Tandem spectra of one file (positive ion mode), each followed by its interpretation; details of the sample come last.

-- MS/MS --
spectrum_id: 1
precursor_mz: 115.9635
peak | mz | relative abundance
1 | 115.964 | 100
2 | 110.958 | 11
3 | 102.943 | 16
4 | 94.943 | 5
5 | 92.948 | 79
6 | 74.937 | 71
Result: Likely inorganic or metal-containing ion. Estimated probability 0.80. Elutes at 10.0 min.

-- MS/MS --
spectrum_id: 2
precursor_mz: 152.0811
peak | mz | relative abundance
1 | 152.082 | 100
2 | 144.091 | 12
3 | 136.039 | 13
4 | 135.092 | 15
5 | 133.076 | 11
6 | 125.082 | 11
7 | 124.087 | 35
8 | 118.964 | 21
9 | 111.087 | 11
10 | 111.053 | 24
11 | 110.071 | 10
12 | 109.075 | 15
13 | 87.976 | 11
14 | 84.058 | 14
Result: Tentative composition C7H10N3O+. Elutes at 9.5 min.

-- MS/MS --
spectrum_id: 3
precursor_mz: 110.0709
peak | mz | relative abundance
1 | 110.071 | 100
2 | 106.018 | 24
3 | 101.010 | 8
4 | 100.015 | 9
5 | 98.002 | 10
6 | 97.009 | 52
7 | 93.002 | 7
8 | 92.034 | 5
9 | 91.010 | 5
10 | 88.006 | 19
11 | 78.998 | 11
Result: Likely formula C5H7N3 ([M+H]+, ion C5H8N3+). Elutes at 9.9 min.

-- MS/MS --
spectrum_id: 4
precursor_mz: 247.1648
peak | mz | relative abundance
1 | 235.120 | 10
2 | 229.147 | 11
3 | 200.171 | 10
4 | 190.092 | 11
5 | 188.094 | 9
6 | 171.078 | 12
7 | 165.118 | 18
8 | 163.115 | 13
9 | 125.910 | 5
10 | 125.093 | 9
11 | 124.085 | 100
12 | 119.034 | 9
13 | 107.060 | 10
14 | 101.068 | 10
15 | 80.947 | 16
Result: The ion is C12H19N6+. This scan alone may not settle the call. Estimated probability 0.93. Elutes at 10.0 min.
Peak assignments: 171.078 = C10H9N3+•; 124.085 = C6H10N3+; 119.034 = C5H3N4+; 107.060 = C6H7N2+

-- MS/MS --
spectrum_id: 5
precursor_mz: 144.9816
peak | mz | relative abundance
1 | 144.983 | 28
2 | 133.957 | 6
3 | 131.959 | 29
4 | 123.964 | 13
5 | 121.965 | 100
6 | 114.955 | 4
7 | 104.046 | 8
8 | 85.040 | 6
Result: Likely inorganic or metal-containing ion. Estimated probability 0.80. Elutes at 9.0 min.

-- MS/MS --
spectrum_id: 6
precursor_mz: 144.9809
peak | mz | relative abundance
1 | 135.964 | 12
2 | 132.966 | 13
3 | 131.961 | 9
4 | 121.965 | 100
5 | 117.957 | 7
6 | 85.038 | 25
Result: Likely inorganic or metal-containing ion. Estimated probability 0.80. Elutes at 8.0 min.

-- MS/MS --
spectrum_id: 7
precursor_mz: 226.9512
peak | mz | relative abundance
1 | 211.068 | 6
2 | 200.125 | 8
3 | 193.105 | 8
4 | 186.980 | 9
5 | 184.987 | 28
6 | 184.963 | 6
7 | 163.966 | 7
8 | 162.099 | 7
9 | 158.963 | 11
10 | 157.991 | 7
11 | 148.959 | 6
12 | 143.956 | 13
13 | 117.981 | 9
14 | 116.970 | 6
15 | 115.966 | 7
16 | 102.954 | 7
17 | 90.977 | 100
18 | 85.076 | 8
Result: Likely inorganic or metal-containing ion. This scan alone may not settle the call. Estimated probability 0.78. Elutes at 10.0 min.

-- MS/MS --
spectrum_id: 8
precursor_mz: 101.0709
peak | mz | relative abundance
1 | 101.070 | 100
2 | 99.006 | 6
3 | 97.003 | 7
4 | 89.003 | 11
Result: Tentative composition C4H9N2O+. Elutes at 9.2 min.

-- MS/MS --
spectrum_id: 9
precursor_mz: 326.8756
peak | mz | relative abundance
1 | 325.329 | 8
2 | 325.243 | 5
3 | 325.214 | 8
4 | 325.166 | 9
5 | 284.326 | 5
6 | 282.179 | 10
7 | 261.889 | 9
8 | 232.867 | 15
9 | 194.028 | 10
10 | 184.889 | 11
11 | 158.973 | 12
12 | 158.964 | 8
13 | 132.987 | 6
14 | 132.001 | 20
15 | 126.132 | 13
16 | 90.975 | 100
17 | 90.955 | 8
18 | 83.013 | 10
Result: Reads as salt cluster ion (C2H4O4Cl2F3Na3K+). This scan alone may not settle the call. Estimated probability 0.95. Elutes at 9.9 min.

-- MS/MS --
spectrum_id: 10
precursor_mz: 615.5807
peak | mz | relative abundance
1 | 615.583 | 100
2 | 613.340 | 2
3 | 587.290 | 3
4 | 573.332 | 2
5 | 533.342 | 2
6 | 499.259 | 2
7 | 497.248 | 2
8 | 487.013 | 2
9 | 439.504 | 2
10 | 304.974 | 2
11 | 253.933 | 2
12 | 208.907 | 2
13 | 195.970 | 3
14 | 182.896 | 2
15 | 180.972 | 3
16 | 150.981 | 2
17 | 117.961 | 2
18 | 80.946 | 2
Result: The ion is C38H76N2NaO2+. Another ion of the same compound would help confirm this. Elutes at 9.9 min.

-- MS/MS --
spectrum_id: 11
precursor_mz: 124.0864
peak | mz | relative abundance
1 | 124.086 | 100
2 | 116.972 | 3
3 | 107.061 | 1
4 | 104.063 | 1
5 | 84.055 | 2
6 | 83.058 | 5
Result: The ion is C6H10N3+. This scan alone may not settle the call. Elutes at 8.2 min.

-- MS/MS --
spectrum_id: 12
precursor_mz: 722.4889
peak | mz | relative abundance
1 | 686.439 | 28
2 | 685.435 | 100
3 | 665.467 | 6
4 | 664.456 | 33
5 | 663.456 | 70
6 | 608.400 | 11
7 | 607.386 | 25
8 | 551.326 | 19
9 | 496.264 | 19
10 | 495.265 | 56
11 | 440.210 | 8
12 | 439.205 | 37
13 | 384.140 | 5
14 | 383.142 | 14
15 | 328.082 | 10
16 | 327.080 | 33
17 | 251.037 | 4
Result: Tentative composition C44H69NO5P+. Estimated probability 0.58. Elutes at 9.6 min.
Peak assignments: 665.467 = C42H66O4P+ (C2H3NO lost); 663.456 = C42H64O4P+ (C2H5NO lost); 607.386 = C38H56O4P+; 551.326 = C34H48O4P+; 495.265 = C30H40O4P+; 439.205 = C26H32O4P+

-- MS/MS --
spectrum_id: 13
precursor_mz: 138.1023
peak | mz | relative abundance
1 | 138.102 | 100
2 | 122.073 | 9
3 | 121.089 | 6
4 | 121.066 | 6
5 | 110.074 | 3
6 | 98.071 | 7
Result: Likely formula C7H11N3 ([M+H]+, ion C7H12N3+). Elutes at 9.9 min.

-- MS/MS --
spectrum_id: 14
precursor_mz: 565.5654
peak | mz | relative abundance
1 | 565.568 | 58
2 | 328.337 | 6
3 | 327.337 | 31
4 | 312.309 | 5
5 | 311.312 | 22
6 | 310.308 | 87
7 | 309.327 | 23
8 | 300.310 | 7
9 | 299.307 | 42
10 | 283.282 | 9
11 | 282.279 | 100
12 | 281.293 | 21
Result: [M+H]+ of C36H72N2O2; probably N-[2-(hexadecanoylamino)ethyl]octadecanamide, CCCCCCCCCCCCCCCCCC(=O)NCCNC(=O)CCCCCCCCCCCCCCC or a near isomer. Estimated probability 0.73. Elutes at 9.5 min.
Chance of each structure for C36H72N2O2 [M+H]+: N-[2-(hexadecanoylamino)ethyl]octadecanamide, CCCCCCCCCCCCCCCCCC(=O)NCCNC(=O)CCCCCCCCCCCCCCC (73%); none of these (27%)
Peak assignments: 565.568 = C36H73N2O2+ (precursor); 327.337 = C20H43N2O+; 310.308 = C20H40NO+; 309.327 = C20H41N2+; 299.307 = C18H39N2O+; 282.279 = C18H36NO+; 281.293 = C18H37N2+

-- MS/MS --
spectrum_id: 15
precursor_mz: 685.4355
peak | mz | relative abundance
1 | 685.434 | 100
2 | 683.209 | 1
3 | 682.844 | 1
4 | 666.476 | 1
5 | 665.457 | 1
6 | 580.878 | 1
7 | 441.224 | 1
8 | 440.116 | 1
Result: Tentative composition C42H63NaO4P+. This scan alone may not settle the call. Elutes at 9.5 min.

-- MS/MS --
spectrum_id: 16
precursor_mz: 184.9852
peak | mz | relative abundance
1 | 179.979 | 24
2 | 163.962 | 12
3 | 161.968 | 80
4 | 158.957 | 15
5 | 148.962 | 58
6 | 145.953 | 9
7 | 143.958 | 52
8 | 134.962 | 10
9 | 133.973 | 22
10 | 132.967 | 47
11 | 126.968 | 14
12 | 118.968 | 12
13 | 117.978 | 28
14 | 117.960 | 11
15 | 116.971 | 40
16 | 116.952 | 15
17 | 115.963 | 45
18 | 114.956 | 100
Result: Likely inorganic or metal-containing ion. Estimated probability 0.80. Elutes at 10.0 min.

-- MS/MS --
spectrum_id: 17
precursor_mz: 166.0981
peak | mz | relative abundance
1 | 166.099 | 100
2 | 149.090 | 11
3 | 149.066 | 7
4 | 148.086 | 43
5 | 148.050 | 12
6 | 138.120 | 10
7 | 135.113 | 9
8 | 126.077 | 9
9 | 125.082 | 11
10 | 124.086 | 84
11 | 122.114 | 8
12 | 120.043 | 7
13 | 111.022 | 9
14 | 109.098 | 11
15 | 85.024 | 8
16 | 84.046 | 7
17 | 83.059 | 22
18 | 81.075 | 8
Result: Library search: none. Ranked ion formulas (unconfirmed): C8H12N3O+ (44% of fragment height). The first would be C8H11N3O as [M+H]+. Assuming C8H12N3O+: assigned ions: 148.086 C8H10N3+, 124.086 C6H10N3+, 120.043 C7H6NO+, 83.059 C4H7N2+. Neutral losses: H2O to 148.086. Elutes at 9.2 min.

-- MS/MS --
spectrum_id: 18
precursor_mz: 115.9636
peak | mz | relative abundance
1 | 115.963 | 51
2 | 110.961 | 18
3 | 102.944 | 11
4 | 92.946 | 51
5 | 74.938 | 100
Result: Likely inorganic or metal-containing ion. Estimated probability 0.80. Elutes at 7.9 min.

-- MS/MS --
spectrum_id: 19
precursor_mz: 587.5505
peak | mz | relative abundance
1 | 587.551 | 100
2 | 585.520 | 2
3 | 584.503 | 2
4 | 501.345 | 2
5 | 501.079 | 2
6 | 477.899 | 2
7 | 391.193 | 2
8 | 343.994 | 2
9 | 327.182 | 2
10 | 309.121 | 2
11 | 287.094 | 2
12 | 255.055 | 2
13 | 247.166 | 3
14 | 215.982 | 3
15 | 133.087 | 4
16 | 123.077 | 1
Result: Tentative composition C36H72N2NaO2+. Another ion of the same compound would help confirm this. Elutes at 9.6 min.

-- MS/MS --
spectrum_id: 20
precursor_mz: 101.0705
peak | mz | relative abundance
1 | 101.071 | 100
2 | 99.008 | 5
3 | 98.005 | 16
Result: Tentative composition C4H9N2O+. This scan alone may not settle the call. Elutes at 8.6 min.

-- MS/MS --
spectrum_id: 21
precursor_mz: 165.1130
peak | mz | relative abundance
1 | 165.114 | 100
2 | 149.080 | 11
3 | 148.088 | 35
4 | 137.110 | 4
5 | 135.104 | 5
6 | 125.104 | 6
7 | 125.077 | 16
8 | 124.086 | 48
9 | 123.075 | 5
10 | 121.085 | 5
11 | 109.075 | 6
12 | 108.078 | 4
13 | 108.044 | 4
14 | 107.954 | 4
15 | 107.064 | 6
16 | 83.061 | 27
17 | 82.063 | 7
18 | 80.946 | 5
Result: The ion is C8H13N4+. This scan alone may not settle the call. Elutes at 9.9 min.

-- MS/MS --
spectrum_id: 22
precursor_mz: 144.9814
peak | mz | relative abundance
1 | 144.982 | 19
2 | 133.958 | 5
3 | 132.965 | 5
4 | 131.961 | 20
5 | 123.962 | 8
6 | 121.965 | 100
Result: Likely inorganic or metal-containing ion. Estimated probability 0.80. Elutes at 9.5 min.

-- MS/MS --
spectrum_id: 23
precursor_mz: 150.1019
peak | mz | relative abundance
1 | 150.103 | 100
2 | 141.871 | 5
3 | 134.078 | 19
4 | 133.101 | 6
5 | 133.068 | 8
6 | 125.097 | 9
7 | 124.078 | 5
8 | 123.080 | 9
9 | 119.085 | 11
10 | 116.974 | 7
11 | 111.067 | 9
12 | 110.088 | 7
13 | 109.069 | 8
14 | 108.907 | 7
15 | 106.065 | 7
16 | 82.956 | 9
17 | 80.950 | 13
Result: Tentative composition C8H12N3+. This scan alone may not settle the call. Elutes at 9.9 min.

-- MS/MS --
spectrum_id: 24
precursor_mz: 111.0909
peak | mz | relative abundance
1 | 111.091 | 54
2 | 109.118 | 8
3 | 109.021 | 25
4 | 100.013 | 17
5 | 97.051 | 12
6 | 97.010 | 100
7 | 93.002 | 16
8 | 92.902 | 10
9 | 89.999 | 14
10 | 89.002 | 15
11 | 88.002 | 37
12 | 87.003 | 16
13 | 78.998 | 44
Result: Tentative composition C6H11N2+. This scan alone may not settle the call. Elutes at 9.8 min.

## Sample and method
Study organism: Homo sapiens
Mass spectrometer: maXis
Material: culture supernatant
Strain: Lachnospiraceae sp. F0167
Extract: SPE, 100% methanol elution
Setting: anaerobic
Medium: tryptic soy broth
Method: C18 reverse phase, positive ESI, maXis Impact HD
Title: HMP cultures full set
Tags: bacteria, cultures, gut
